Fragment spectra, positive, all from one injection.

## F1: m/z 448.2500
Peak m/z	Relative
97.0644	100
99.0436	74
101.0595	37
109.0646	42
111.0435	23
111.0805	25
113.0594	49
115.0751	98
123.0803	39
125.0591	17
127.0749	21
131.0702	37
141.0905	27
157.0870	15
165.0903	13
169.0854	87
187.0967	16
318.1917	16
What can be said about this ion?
Tentative formulas, best first: C25H38NO4S+ (score 0.72, explains 93%); C19H39NNaO9+ (score 0.08, explains 97%). Top candidate: [M+H]+ of C25H37NO4S. If C25H38NO4S+: fragments: 187.0967 C9H15O4+, 169.0854 C9H13O3+, 165.0903 C10H13O2+, 141.0905 C8H13O2+, 131.0702 C6H11O3+, 127.0749 C7H11O2+, 125.0591 C7H9O2+, 123.0803 C8H11O+, 115.0751 C6H11O2+, 113.0594 C6H9O2+, 111.0805 C7H11O+, 111.0435 C6H7O2+, 109.0646 C7H9O+, 101.0595 C5H9O2+, 99.0436 C5H7O2+, 97.0644 C6H9O+. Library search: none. RT 0.4 min.

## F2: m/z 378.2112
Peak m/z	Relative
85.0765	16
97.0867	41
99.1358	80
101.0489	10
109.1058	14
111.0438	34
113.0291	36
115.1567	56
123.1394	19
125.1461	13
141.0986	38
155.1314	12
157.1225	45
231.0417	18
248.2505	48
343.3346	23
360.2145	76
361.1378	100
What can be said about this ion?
Fragments with one fitting formula: 157.1225 C9H17O2+, 111.0438 C6H7O2+. No confident formula. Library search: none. RT 0.0 min.

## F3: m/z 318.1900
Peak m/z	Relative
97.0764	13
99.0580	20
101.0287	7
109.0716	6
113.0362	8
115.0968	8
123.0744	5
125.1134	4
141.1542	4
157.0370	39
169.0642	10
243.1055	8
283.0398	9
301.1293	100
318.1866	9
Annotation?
The ion is C15H28NO6+. This scan alone may not settle the call. Much of the strong signal is not assigned to this ion. RT 0.4 min.

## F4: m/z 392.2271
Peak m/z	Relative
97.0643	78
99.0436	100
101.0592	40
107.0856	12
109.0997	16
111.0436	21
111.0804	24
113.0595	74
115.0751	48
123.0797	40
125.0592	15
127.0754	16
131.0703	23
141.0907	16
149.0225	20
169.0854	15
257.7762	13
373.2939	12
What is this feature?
Tentative composition C18H34NO8+. RT 0.5 min.
Annotated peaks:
  169.0854 C9H13O3+
  149.0225 C8H5O3+
  141.0907 C8H13O2+
  131.0703 C6H11O3+
  127.0754 C7H11O2+
  125.0592 C7H9O2+
  123.0797 C8H11O+
  115.0751 C6H11O2+
  113.0595 C6H9O2+
  111.0804 C7H11O+
  111.0436 C6H7O2+
  107.0856 C8H11+
  101.0592 C5H9O2+
  99.0436 C5H7O2+
  97.0643 C6H9O+

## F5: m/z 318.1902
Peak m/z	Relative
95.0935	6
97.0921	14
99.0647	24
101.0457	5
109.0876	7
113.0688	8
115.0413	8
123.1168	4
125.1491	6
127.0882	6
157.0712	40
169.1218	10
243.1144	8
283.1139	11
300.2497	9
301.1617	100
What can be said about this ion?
Tentative composition C15H28NO6+. This scan alone may not settle the call. RT 0.1 min.

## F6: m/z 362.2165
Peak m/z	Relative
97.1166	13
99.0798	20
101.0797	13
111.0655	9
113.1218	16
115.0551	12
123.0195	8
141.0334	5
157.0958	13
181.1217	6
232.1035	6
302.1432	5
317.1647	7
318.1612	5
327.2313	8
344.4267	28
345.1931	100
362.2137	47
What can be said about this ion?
The ion is C17H32NO7+. This scan alone may not settle the call. RT 0.6 min.

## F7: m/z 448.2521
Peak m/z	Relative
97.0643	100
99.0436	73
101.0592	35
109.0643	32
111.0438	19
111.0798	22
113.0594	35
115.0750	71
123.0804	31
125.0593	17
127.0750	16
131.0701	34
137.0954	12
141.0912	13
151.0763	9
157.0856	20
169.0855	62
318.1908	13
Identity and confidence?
Tentative composition C21H38NO9+. RT 0.1 min.
Annotated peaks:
  318.1908 C15H28NO6+
  169.0855 C9H13O3+
  157.0856 C8H13O3+
  141.0912 C8H13O2+
  137.0954 C9H13O+
  131.0701 C6H11O3+
  127.0750 C7H11O2+
  125.0593 C7H9O2+
  123.0804 C8H11O+
  115.0750 C6H11O2+
  113.0594 C6H9O2+
  111.0798 C7H11O+
  111.0438 C6H7O2+
  109.0643 C7H9O+
  101.0592 C5H9O2+
  99.0436 C5H7O2+
  97.0643 C6H9O+

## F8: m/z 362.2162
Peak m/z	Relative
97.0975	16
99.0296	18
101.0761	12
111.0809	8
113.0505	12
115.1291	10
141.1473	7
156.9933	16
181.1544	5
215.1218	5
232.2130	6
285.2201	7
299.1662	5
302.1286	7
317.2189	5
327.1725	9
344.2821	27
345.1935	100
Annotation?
The ion is C17H32NO7+. This scan alone may not settle the call. RT 0.5 min.

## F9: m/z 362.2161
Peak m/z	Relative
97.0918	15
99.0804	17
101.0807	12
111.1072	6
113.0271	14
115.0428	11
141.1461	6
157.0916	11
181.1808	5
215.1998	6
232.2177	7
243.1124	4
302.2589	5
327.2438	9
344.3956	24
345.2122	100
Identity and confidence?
The ion is C17H32NO7+. This scan alone may not settle the call. RT 0.3 min.

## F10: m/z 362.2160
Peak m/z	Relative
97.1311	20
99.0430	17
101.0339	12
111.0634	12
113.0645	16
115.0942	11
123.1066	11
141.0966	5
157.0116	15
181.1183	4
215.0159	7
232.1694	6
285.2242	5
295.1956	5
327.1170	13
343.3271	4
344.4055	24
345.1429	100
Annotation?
The ion is C17H32NO7+. This scan alone may not settle the call. Much of the strong signal is not assigned to this ion. RT 0.2 min.

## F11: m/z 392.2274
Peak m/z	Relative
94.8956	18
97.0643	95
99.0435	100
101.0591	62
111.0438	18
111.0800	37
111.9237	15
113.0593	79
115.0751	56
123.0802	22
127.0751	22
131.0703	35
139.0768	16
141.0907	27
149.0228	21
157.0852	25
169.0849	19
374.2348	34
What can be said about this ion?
Tentative composition C18H34NO8+. RT 0.1 min.
Annotated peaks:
  169.0849 C9H13O3+
  157.0852 C8H13O3+
  149.0228 C8H5O3+
  141.0907 C8H13O2+
  131.0703 C6H11O3+
  127.0751 C7H11O2+
  123.0802 C8H11O+
  115.0751 C6H11O2+
  113.0593 C6H9O2+
  111.0800 C7H11O+
  111.0438 C6H7O2+
  101.0591 C5H9O2+
  99.0435 C5H7O2+
  97.0643 C6H9O+

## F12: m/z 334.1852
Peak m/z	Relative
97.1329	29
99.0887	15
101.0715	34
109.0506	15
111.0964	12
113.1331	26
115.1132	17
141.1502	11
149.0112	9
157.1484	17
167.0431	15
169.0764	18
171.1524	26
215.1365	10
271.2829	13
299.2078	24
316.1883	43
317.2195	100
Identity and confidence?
Tentative composition C15H28NO7+. This scan alone may not settle the call. Much of the strong signal is not assigned to this ion. RT 0.6 min.

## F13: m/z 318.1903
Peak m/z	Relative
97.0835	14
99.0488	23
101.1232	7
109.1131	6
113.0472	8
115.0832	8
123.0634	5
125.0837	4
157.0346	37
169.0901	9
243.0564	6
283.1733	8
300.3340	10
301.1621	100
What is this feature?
The ion is C15H28NO6+. This scan alone may not settle the call. RT 0.6 min.

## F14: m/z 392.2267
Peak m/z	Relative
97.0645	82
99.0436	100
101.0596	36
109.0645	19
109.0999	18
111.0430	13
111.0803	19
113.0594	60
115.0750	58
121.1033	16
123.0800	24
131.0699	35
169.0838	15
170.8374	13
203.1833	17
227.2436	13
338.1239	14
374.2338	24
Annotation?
Tentative composition C18H34NO8+. RT 0.7 min.
Annotated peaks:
  131.0699 C6H11O3+
  123.0800 C8H11O+
  115.0750 C6H11O2+
  113.0594 C6H9O2+
  111.0803 C7H11O+
  111.0430 C6H7O2+
  109.0645 C7H9O+
  101.0596 C5H9O2+
  99.0436 C5H7O2+
  97.0645 C6H9O+

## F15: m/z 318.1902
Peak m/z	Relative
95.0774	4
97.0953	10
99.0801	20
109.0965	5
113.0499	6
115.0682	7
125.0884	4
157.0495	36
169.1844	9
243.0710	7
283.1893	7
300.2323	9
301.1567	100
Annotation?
The ion is C15H28NO6+. This scan alone may not settle the call. Much of the strong signal is not assigned to this ion. RT 0.5 min.

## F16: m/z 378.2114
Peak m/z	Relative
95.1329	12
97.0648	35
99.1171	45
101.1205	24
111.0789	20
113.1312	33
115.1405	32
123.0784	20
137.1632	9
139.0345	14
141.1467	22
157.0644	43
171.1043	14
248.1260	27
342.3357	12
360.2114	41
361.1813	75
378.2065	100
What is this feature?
Fragments with one fitting formula: 99.1171 C7H15+, 97.0648 C6H9O+. No confident formula. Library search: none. RT 0.6 min.

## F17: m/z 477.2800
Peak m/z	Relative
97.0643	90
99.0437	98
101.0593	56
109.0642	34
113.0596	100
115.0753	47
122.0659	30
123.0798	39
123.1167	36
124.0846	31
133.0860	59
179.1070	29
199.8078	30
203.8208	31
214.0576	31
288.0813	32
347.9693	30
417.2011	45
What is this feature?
Fragments with one fitting formula: 133.0860 C6H13O3+, 123.1167 C9H15+, 123.0798 C8H11O+, 115.0753 C6H11O2+, 113.0596 C6H9O2+, 109.0642 C7H9O+, 101.0593 C5H9O2+, 99.0437 C5H7O2+, 97.0643 C6H9O+. No confident formula. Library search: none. RT 0.4 min.

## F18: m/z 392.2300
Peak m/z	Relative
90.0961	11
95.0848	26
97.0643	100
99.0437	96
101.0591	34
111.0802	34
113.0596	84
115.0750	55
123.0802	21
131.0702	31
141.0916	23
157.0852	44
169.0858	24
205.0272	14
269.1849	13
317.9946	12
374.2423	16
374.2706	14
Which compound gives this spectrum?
Fragments with one fitting formula: 169.0858 C9H13O3+, 157.0852 C8H13O3+, 131.0702 C6H11O3+, 123.0802 C8H11O+, 115.0750 C6H11O2+, 113.0596 C6H9O2+, 111.0802 C7H11O+, 101.0591 C5H9O2+, 99.0437 C5H7O2+, 97.0643 C6H9O+. No confident formula. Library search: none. RT 0.4 min.

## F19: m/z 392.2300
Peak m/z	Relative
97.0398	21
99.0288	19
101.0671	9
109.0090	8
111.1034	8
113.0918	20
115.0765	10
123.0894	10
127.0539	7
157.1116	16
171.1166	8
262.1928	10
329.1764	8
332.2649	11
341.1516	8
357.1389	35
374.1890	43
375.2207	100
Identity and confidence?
Fragments with one fitting formula: 171.1166 C13H15+, 127.0539 C10H7+, 97.0398 C4H5N2O+. No confident formula. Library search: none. RT 0.4 min.

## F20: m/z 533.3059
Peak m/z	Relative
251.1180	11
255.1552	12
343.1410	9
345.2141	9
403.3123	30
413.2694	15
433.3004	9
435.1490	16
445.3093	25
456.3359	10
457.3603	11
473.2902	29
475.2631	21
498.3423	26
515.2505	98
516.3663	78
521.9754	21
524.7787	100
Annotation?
Tentative composition C28H46NaO8+. This scan alone may not settle the call. Much of the strong signal is not assigned to this ion. RT 0.4 min.

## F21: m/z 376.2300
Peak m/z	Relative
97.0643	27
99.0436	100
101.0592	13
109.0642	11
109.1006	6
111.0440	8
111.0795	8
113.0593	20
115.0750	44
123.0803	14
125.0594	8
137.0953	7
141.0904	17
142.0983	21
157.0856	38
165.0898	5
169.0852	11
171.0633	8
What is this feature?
Tentative formulas, best first: C16H35NNaO7+ (score 0.76, explains 87%). Top candidate: [M+Na]+ of C16H35NO7. If C16H35NNaO7+: fragment formulas: 171.0633 C6H12NaO4+, 169.0852 C9H13O3+, 157.0856 C8H13O3+, 141.0904 C8H13O2+, 137.0953 C9H13O+, 125.0594 C7H9O2+, 123.0803 C8H11O+, 115.0750 C6H11O2+, 113.0593 C6H9O2+, 111.0795 C7H11O+, 111.0440 C6H7O2+, 109.1006 C8H13+, 109.0642 C7H9O+, 101.0592 C5H9O2+, 99.0436 C5H7O2+, 97.0643 C6H9O+. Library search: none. RT 0.1 min.

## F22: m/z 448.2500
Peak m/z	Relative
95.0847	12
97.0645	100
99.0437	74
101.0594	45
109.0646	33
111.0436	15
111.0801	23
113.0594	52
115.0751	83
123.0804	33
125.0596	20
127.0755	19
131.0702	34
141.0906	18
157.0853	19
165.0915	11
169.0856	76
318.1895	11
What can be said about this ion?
Tentative formulas, best first: C25H38NO4S+ (score 0.71, explains 91%); C19H39NNaO9+ (score 0.17, explains 91%). Top candidate: [M+H]+ of C25H37NO4S. If C25H38NO4S+: fragments: 169.0856 C9H13O3+, 165.0915 C10H13O2+, 157.0853 C8H13O3+, 141.0906 C8H13O2+, 131.0702 C6H11O3+, 127.0755 C7H11O2+, 125.0596 C7H9O2+, 123.0804 C8H11O+, 115.0751 C6H11O2+, 113.0594 C6H9O2+, 111.0801 C7H11O+, 111.0436 C6H7O2+, 109.0646 C7H9O+, 101.0594 C5H9O2+, 99.0437 C5H7O2+, 97.0645 C6H9O+, 95.0847 C7H11+. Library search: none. RT 0.7 min.

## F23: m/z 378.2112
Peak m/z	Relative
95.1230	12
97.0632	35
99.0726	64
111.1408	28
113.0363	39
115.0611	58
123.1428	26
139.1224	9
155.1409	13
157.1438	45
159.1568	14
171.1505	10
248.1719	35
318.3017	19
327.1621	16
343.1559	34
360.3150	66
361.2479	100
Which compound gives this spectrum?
Fragments with one fitting formula: 139.1224 C8H15N2+. No confident formula. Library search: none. RT 0.3 min.

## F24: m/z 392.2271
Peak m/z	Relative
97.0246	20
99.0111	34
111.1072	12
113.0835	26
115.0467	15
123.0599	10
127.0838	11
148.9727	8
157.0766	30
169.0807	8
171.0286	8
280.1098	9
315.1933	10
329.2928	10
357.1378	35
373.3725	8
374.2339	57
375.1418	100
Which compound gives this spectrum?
Fragments with one fitting formula: 171.0286 C7H7O5+. No confident formula. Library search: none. RT 0.5 min.

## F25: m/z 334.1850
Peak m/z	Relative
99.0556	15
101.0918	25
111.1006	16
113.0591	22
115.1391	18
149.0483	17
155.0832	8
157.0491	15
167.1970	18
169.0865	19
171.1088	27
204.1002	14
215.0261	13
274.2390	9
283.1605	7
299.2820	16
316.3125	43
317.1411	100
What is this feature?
Fragments with one fitting formula: 157.0491 C7H9O4+, 113.0591 C6H9O2+, 99.0556 C4H7N2O+. No confident formula. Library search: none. RT 0.0 min.

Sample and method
MS platform: LTQ Velos ETD
Study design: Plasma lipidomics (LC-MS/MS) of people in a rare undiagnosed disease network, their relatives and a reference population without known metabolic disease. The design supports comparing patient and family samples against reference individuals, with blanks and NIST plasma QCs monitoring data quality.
Method: LC-MS/MS lipidomics positive mode
Run type: pooled QC
Project: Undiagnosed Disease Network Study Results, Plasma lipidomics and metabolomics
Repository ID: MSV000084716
